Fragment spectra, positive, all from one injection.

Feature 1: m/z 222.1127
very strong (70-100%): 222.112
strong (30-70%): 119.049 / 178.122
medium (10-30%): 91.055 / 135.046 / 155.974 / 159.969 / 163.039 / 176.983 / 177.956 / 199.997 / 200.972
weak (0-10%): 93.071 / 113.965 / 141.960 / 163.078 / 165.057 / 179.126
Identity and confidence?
Likely formula C12H15NO3 ([M+H]+, ion C12H16NO3+). Retention 2.2 min.

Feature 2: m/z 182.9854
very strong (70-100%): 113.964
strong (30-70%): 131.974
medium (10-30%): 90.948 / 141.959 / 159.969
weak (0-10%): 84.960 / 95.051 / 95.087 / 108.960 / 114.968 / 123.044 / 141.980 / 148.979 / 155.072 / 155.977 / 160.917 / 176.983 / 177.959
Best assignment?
Reads as inorganic or metal-containing ion. (p = 0.80). Retention 2.2 min.

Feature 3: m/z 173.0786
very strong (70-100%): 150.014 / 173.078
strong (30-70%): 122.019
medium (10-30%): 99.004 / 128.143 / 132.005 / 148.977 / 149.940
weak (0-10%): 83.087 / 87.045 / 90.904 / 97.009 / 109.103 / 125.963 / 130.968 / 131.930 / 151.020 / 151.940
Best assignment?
Best ion formula, uncertain: C6H14NaO4+. The call may need more than this one scan. Much of the strong signal is not assigned to this ion. Retention 2.2 min.

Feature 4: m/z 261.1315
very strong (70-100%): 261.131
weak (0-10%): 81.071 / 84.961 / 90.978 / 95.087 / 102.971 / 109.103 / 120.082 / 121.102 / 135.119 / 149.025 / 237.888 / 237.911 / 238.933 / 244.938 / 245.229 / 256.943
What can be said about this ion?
Small ions: 121.102 C9H13+, 109.103 C8H13+, 95.087 C7H11+, 81.071 C6H9+. Retention 2.2 min.

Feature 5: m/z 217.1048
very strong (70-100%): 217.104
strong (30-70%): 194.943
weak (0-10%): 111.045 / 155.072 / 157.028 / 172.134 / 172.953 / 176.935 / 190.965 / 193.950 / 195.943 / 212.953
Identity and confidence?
Reads as inorganic or metal-containing ion. (p = 0.80). Retention 2.2 min.

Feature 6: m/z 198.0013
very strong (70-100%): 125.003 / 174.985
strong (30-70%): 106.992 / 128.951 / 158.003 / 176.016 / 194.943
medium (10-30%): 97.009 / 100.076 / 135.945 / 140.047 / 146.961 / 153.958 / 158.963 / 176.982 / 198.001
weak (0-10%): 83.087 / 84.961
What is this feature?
Likely calcium adduct ion: CaC7H10O2S+. This scan alone may not settle the call. (p = 0.69). Retention 2.2 min.

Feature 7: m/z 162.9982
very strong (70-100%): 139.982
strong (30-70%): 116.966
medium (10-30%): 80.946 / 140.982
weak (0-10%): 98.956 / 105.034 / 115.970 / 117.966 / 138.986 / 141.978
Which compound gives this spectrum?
Reads as inorganic or metal-containing ion. (p = 0.80). Retention 2.2 min.

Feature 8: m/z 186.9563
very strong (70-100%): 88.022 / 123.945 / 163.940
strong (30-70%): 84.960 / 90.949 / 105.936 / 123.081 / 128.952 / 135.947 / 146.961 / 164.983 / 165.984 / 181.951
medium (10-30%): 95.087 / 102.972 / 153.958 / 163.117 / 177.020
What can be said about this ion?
Reads as inorganic or metal-containing ion. (p = 0.80). Retention 2.2 min.

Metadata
Instrument: Q Exactive
Run type: blank
Project: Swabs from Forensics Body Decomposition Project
